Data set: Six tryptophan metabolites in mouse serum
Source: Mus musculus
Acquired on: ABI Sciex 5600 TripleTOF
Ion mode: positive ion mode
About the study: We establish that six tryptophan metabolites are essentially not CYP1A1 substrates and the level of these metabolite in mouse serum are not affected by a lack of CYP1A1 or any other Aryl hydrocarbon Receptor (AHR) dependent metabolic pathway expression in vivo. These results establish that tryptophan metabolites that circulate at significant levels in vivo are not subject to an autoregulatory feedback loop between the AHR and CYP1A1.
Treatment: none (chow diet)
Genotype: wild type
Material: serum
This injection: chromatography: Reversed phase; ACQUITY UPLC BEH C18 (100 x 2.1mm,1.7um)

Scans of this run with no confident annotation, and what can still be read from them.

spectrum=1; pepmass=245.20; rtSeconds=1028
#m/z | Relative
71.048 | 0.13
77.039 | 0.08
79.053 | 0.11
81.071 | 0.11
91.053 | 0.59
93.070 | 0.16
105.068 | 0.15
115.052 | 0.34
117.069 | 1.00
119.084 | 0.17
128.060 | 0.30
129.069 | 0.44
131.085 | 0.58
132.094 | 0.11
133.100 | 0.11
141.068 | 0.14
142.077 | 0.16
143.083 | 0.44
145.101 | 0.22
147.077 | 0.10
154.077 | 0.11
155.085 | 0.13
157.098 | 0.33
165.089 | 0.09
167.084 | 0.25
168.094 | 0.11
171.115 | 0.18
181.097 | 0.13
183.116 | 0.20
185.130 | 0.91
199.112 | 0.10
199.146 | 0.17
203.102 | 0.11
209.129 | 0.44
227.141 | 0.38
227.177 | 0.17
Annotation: Reads as inorganic or metal-containing ion. This scan alone may not settle the call.

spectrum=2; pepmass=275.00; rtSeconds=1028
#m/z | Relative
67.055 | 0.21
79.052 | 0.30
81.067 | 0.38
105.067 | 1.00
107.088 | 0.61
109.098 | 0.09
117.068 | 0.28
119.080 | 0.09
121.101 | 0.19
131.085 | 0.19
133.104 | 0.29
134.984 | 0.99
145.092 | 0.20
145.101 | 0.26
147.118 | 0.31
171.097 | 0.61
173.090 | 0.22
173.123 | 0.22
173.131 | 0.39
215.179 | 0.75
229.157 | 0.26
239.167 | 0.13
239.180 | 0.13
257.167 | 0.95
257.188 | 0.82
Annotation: Reads as inorganic or metal-containing ion. This scan alone may not settle the call.

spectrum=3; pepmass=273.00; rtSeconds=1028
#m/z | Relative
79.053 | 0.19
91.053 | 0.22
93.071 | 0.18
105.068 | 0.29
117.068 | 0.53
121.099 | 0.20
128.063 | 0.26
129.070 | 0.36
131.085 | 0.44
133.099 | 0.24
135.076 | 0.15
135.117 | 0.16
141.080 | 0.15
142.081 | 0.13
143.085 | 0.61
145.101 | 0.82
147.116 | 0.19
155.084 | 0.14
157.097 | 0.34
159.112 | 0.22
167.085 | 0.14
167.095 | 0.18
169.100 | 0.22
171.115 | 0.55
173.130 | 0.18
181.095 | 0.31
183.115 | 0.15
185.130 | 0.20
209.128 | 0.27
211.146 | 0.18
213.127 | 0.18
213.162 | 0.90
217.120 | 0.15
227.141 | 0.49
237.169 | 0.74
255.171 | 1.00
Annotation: Reads as inorganic or metal-containing ion. This scan alone may not settle the call.

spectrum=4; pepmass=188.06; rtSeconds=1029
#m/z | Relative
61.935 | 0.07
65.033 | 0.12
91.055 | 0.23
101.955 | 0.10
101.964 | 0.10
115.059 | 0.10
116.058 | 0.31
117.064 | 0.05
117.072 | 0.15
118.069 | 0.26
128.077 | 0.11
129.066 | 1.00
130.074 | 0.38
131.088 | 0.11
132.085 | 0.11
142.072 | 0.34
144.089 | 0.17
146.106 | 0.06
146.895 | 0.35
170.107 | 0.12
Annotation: Reads as inorganic or metal-containing ion. This scan alone may not settle the call.

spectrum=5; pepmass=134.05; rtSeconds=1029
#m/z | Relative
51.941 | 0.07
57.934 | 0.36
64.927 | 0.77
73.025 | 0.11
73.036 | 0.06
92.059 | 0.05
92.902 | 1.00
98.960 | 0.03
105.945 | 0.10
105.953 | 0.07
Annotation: Reads as inorganic or metal-containing ion.

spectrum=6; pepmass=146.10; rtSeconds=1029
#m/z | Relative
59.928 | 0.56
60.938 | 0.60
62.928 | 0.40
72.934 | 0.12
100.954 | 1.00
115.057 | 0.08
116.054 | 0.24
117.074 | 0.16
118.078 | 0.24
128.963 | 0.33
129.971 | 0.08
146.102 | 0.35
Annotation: Reads as inorganic or metal-containing ion.

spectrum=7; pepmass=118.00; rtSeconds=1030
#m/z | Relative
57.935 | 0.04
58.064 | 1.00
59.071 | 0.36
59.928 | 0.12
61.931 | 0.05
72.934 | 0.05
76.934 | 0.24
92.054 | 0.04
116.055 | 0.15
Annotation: Reads as inorganic or metal-containing ion. This scan alone may not settle the call.

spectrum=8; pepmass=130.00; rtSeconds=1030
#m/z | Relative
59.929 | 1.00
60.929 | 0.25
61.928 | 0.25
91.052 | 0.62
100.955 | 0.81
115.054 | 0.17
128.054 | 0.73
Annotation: Reads as inorganic or metal-containing ion. This scan alone may not settle the call.

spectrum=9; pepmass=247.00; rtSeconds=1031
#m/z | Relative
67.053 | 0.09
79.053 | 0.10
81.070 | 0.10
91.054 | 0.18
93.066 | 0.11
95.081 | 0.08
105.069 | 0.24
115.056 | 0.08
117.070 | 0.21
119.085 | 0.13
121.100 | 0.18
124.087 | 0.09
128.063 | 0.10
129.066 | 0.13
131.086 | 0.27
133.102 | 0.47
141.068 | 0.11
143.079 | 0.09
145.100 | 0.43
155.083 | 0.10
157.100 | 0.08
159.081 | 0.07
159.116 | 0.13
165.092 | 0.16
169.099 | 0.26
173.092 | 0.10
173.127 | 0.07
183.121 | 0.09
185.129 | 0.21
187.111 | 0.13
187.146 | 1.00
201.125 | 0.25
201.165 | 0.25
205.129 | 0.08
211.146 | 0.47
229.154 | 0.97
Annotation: Reads as inorganic or metal-containing ion. This scan alone may not settle the call.

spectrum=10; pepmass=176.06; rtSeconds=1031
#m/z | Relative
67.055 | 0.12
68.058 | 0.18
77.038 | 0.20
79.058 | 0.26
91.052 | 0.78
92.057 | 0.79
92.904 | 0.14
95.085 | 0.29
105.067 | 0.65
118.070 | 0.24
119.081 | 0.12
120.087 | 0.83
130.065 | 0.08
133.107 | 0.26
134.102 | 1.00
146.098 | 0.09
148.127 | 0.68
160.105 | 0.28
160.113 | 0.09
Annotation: Reads as inorganic or metal-containing ion. This scan alone may not settle the call.

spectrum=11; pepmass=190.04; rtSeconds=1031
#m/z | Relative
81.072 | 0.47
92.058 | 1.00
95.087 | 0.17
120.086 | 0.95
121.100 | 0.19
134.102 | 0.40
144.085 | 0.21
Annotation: Reads as inorganic or metal-containing ion. This scan alone may not settle the call.

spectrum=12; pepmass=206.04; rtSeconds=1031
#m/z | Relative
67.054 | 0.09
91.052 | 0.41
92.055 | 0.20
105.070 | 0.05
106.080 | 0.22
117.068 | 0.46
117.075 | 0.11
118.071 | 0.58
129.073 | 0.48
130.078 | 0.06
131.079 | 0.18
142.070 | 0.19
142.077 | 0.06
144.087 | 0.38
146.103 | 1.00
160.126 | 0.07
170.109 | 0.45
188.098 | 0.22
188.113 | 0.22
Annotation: No annotation.

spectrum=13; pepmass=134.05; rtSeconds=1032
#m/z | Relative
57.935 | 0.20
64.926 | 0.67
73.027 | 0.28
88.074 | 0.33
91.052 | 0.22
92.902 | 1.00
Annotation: Reads as inorganic or metal-containing ion.

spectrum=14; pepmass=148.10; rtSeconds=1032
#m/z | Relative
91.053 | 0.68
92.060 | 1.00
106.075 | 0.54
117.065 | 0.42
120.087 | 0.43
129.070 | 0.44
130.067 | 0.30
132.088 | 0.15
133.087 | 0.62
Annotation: Reads as inorganic or metal-containing ion. This scan alone may not settle the call.

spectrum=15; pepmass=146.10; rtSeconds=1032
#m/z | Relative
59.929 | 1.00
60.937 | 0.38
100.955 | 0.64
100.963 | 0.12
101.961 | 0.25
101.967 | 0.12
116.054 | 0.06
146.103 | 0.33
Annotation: Reads as inorganic or metal-containing ion.

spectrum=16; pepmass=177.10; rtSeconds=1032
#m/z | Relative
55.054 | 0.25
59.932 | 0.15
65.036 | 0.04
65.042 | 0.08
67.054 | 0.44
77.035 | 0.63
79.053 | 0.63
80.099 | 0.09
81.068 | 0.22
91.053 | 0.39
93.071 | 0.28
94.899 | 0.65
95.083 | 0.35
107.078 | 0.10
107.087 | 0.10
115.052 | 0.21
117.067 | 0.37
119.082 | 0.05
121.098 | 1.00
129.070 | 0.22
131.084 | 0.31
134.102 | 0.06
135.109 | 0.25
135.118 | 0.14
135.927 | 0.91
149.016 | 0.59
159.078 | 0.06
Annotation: Low-mass fragments fit 119.082 C4H11N2O2+, 67.054 C5H7+, 55.054 C4H7+.
